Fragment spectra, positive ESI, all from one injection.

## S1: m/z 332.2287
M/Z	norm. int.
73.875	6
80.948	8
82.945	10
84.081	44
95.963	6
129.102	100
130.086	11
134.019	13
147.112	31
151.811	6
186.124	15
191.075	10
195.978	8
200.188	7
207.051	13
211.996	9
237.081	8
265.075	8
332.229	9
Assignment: Candidate ion formulas, none certain: C14H30N5O4+, score 0.12. Low-mass fragments fit 147.112 C6H15N2O2+, 130.086 C6H12NO2+, 129.102 C6H13N2O+, 84.081 C5H10N+. Commonly read as 84.081 (lysine or pipecolate immonium), though other structures fit. Eluted at 0.2 min.

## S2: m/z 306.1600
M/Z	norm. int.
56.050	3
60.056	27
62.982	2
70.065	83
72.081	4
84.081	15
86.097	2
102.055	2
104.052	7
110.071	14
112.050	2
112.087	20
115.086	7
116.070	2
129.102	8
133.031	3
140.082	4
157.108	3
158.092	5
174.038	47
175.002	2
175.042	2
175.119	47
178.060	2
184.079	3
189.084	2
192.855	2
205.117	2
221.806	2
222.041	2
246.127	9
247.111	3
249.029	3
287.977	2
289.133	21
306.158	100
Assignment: Ion C11H24N5O3S+, likely [M+H]+ of C11H23N5O3S; structure open. Likely class: Carboxylic acids and derivatives. (p = 0.73). Eluted at 0.3 min.
Structure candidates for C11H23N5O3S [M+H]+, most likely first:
- Arginylmethionine, CSCCC(NC(=O)C(N)CCCNC(=N)N)C(=O)O 0.41
- methionylarginine, CSCCC(N)C(=O)NC(CCCNC(=N)N)C(=O)O 0.05
- not listed 0.54
Peak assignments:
- 70.065 C4H8N+
- 72.081 C4H10N+
- 84.081 C5H10N+
- 104.052 C4H10NS+
- 110.071 C5H8N3+ loss of C6H16N2O3S
- 112.087 C5H10N3+ loss of C6H14N2O3S
- 115.086 C5H11N2O+ loss of C6H13N3O2S
- 129.102 C6H13N2O+ loss of C5H11N3O2S
- 140.082 C6H10N3O+ loss of C5H14N2O2S
- 158.092 C6H12N3O2+ loss of C5H12N2OS
- 175.119 C6H15N4O2+ loss of C5H9NOS
- 246.127 C10H20N3O2S+ loss of CH4N2O
- 289.133 C11H21N4O3S+ loss of NH3
- 306.158 C11H24N5O3S+ (precursor)

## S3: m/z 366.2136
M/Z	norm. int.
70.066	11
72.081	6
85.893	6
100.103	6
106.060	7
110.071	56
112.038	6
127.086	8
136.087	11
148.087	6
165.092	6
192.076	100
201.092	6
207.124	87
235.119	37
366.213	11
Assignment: Candidate ion formulas, none certain: C17H28N5O4+, score 0.44. Low-mass fragments fit 127.086 C6H11N2O+, 72.081 C4H10N+, 70.066 C4H8N+. Eluted at 0.7 min.

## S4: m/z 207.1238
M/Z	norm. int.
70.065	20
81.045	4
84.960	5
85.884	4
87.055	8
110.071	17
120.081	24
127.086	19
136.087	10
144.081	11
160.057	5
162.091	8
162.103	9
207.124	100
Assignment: Ion formula probably C10H15N4O+. (p = 0.76). Eluted at 0.8 min.
Peak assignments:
- 70.065 C4H8N+ loss of C6H7N3O
- 81.045 C4H5N2+ loss of C6H10N2O
- 87.055 C3H7N2O+ loss of C7H8N2
- 110.071 C5H8N3+ loss of C5H7NO
- 120.081 C8H10N+ loss of C2H5N3O
- 127.086 C6H11N2O+ loss of C4H4N2
- 136.087 C7H10N3+ loss of C3H5NO
- 162.103 C9H12N3+ loss of CH3NO
- 207.124 C10H15N4O+ (precursor)

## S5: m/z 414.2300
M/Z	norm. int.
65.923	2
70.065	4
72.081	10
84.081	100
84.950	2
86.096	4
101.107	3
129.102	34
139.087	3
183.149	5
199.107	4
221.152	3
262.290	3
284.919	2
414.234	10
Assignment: Candidate ion formulas, none certain: C24H33ClN3O+, score 0.48. Low-mass fragments fit 129.102 C6H13N2O+, 84.081 C5H10N+, 72.081 C4H10N+. Commonly read as 84.081 (lysine or pipecolate immonium), though other structures fit. Eluted at 2.1 min.

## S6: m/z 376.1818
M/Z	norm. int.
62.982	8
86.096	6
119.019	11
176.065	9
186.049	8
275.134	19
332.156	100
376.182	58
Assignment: Low-mass fragments fit 86.096 C5H12N+. Eluted at 2.1 min.

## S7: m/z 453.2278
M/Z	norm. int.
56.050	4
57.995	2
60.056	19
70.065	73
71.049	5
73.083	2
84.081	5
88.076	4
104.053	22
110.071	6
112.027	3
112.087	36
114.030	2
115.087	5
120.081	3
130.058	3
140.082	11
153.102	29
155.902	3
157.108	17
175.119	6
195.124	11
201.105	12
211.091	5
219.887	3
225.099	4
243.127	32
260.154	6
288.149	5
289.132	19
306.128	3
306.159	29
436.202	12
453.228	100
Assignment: Tentatively Arg-Met-Phe, CSCCC(NC(=O)C(N)CCCN=C(N)N)C(=O)NC(Cc1ccccc1)C(=O)O or a related isomer (C20H32N6O4S, [M+H]+). Likely class: Polypeptides. (p = 0.51). Eluted at 2.1 min.
Structure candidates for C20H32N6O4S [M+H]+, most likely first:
- Arg-Met-Phe, CSCCC(NC(=O)C(N)CCCN=C(N)N)C(=O)NC(Cc1ccccc1)C(=O)O 0.51
- not listed 0.49
Peak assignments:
- 56.050 C3H6N+
- 70.065 C4H8N+
- 71.049 C4H7O+
- 84.081 C5H10N+
- 88.076 C4H10NO+
- 104.053 C4H10NS+
- 110.071 C5H8N3+
- 112.087 C5H10N3+
- 115.087 C5H11N2O+
- 120.081 C8H10N+
- 140.082 C6H10N3O+
- 153.102 C8H13N2O+
- 157.108 C6H13N4O+
- 175.119 C6H15N4O2+
- 195.124 C9H15N4O+
- 201.105 C9H17N2OS+
- 225.099 C9H13N4O3+
- 243.127 C10H19N4OS+
- 260.154 C10H22N5OS+ loss of C10H11NO3
- 436.202 C20H30N5O4S+ loss of NH3
- 453.228 C20H33N6O4S+ (precursor)

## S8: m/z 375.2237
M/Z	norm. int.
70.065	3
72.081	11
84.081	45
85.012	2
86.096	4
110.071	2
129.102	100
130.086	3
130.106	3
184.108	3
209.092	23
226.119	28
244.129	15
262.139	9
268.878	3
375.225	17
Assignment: Ion C16H31N4O6+, likely [M+H]+ of C16H30N4O6; structure open. Likely class: Polypeptides. (p = 0.97). Eluted at 2.3 min.
Structure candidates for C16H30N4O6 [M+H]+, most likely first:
- Asp-Lys-Leu, CC(C)CC(NC(=O)C(CCCCN)NC(=O)C(N)CC(=O)O)C(=O)O 0.07
- Asp-Lys-Ile, CCC(C)C(NC(=O)C(CCCCN)NC(=O)C(N)CC(=O)O)C(=O)O 0.04
- not listed 0.89
Peak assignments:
- 72.081 C4H10N+
- 84.081 C5H10N+
- 129.102 C6H13N2O+
- 226.119 C10H16N3O3+ loss of C6H15NO3
- 244.129 C10H18N3O4+ loss of C6H13NO2
- 262.139 C10H20N3O5+ loss of C6H11NO
- 375.225 C16H31N4O6+ (precursor)

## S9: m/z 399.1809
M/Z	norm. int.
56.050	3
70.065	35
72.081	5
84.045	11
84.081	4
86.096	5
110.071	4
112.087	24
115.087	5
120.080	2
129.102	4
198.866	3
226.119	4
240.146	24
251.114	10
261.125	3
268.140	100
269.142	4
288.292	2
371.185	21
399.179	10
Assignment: Losses from the precursor: CO to 371.185. Low-mass fragments fit 115.087 C5H11N2O+, 112.087 C5H10N3+, 86.096 C5H12N+, 84.045 C4H6NO+, 72.081 C4H10N+, 70.065 C4H8N+. Commonly read as 70.065 (proline immonium), though other structures fit. Eluted at 2.3 min.

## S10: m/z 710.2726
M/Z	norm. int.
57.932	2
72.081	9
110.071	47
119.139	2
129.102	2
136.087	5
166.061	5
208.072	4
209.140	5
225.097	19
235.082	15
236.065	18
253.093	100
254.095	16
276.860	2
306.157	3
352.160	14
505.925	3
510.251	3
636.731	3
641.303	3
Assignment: Candidate ion formulas, none certain: C27H44N5O17+, score 0.08. Low-mass fragments fit 110.071 C5H8N3+, 72.081 C4H10N+. Commonly read as 110.071 (histidine immonium), though other structures fit. Eluted at 2.5 min.

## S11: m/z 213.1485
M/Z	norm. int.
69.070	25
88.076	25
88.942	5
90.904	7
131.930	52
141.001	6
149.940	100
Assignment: Ion formula probably C12H21O3+. This ion alone may not settle the call. Some main peaks are unassigned, so the spectrum may be mixed. Eluted at 5.0 min.

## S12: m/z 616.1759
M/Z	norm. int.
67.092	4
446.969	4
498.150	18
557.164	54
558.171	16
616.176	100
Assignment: Candidate ion formulas, none certain: C28H30N3O13+, score 0.11. Eluted at 5.4 min.

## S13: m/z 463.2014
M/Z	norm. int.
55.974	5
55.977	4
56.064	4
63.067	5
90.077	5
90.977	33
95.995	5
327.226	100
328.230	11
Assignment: Unknown. Eluted at 8.4 min.

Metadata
Source: Rattus
Acquired on: Q Exactive
Preparation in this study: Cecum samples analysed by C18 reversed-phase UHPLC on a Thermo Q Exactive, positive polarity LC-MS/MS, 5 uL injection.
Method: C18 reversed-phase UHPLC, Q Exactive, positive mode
Material: cecum
Dataset: SEED - Rat Cecum
Keywords: SEED, CMI, rat, cecum
Repository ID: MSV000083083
